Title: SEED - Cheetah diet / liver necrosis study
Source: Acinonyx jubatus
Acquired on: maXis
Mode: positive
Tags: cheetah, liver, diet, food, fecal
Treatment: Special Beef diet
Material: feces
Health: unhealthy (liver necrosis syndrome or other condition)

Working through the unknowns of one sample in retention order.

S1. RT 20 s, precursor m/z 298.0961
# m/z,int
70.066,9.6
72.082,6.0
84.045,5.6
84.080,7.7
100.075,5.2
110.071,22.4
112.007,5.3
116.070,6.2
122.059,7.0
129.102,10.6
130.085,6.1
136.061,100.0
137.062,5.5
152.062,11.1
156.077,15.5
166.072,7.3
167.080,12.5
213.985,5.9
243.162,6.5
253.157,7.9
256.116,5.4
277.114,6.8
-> By mass alone: 116.070 C5H10NO2+, 84.080 C5H10N+, 84.045 C4H6NO+, 72.082 C4H10N+, 70.066 C4H8N+.

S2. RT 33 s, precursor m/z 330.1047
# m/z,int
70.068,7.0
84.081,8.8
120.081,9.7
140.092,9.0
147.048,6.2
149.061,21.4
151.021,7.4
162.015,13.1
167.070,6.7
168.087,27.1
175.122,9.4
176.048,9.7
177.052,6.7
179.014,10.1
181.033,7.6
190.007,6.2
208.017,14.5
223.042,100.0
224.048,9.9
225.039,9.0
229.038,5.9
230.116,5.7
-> By mass alone: 120.081 C8H10N+, 84.081 C5H10N+.

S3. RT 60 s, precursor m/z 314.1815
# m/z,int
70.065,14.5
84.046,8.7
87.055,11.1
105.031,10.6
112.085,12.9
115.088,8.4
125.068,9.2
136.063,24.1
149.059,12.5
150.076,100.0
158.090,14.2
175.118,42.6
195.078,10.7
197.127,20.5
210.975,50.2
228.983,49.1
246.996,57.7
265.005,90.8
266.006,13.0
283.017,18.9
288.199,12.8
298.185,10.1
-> By mass alone: 87.055 C3H7N2O+, 70.065 C4H8N+.

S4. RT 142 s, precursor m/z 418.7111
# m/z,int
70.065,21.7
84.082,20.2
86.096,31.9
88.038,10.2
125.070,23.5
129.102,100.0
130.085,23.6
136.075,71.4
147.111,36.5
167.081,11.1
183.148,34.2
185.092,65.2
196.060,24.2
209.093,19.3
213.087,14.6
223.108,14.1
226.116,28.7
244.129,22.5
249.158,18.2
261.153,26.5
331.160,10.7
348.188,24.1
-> By mass alone: 86.096 C5H12N+, 84.082 C5H10N+, 70.065 C4H8N+. Possible markers: 86.096 (leucine or isoleucine immonium), 84.082 (lysine or pipecolate immonium), 70.065 (proline immonium).

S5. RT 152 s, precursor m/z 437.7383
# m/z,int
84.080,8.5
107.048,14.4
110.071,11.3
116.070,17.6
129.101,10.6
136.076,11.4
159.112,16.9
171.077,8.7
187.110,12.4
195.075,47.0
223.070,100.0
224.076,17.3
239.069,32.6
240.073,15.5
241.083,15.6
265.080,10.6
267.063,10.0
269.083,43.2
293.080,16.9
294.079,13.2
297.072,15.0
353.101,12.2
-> By mass alone: 136.076 C8H10NO+, 116.070 C5H10NO2+, 84.080 C5H10N+.

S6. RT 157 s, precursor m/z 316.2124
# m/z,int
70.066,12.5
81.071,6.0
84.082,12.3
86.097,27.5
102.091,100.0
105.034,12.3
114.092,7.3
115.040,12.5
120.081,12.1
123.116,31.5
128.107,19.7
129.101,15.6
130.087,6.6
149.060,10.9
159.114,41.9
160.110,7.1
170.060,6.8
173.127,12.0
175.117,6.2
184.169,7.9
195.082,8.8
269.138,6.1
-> Likely formula C16H29NO5 ([M+H]+, ion C16H30NO5+). A better scan would help confirm this. Confidence 0.82.
Peak assignments: 184.169 = C11H22NO+; 149.060 = C9H9O2+; 130.087 = C6H12NO2+; 128.107 = C7H14NO+; 123.116 = C9H15+; 120.081 = C8H10N+; 115.040 = C5H7O3+; 114.092 = C6H12NO+; 105.034 = C7H5O+; 102.091 = C5H12NO+; 86.097 = C5H12N+
Possible structures for C16H29NO5 [M+H]+ (probability): COC(=O)CCC(=O)OCCN1C(C)(C)CC(O)CC1(C)C 9%; CC1(C)CC(OC(=O)CCCC(=O)O)CC(C)(C)N1CCO (in silico) 3%; other 88%

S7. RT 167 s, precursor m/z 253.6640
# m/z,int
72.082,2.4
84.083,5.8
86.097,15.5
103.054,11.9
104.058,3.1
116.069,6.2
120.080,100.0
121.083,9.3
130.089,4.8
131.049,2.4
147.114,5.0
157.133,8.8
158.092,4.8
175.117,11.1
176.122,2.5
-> Unassigned.

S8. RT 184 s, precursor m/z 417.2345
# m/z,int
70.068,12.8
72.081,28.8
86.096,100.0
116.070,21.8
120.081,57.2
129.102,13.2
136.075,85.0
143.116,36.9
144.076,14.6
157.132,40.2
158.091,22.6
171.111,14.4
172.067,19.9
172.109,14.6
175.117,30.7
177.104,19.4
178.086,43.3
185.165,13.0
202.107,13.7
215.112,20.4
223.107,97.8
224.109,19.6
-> By mass alone: 129.102 C6H13N2O+, 120.081 C8H10N+, 116.070 C5H10NO2+, 86.096 C5H12N+, 72.081 C4H10N+. Possible markers: 120.081 (phenylalanine immonium), 86.096 (leucine or isoleucine immonium).

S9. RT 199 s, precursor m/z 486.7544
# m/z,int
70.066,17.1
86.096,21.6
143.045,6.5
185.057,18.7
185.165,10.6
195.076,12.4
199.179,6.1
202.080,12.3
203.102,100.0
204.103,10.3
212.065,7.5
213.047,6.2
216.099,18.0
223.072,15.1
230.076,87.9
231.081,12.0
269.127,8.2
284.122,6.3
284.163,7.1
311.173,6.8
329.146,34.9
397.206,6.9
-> By mass alone: 86.096 C5H12N+. Possible markers: 86.096 (leucine or isoleucine immonium).

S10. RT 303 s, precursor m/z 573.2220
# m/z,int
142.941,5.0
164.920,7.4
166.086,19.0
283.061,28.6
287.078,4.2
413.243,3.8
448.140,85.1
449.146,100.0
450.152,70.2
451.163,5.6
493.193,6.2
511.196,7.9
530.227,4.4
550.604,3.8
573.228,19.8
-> Tentative formulas, best first: C32H33N2O8+, score 0.09.

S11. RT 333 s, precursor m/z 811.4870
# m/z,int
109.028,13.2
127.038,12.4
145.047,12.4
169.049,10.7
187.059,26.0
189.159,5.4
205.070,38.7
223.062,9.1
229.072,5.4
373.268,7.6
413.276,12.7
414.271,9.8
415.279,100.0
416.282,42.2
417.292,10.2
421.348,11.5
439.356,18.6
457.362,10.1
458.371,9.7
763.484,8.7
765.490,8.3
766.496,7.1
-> The ion is C43H71O14+. A better scan would help confirm this. Some main peaks are unassigned, so the spectrum may be mixed.

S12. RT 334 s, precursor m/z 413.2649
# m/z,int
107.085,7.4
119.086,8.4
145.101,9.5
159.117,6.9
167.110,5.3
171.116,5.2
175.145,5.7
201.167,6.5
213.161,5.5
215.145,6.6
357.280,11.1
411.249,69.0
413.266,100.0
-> The ion is C24H38NaO4+. A better scan would help confirm this.

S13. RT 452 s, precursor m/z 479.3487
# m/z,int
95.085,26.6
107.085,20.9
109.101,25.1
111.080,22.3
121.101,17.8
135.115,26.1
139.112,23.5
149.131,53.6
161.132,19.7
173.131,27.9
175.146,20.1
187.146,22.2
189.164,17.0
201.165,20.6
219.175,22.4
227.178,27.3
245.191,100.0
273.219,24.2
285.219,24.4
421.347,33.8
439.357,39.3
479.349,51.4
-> By mass alone: 161.132 C12H17+, 121.101 C9H13+, 109.101 C8H13+, 107.085 C8H11+, 95.085 C7H11+.

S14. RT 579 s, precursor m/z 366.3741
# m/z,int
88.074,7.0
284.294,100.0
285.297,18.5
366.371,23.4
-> [M+H]+ of C24H47NO; probably N-cyclohexyloctadecanamide, CCCCCCCCCCCCCCCCCC(=O)NC1CCCCC1 or a near isomer. Confidence 0.78.
Peak assignments: 366.371 = precursor; 284.294 = C18H38NO+ (loss of C6H10); 88.074 = C4H10NO+
Possible structures for C24H47NO [M+H]+ (probability): N-cyclohexyloctadecanamide, CCCCCCCCCCCCCCCCCC(=O)NC1CCCCC1 78%; other 22%
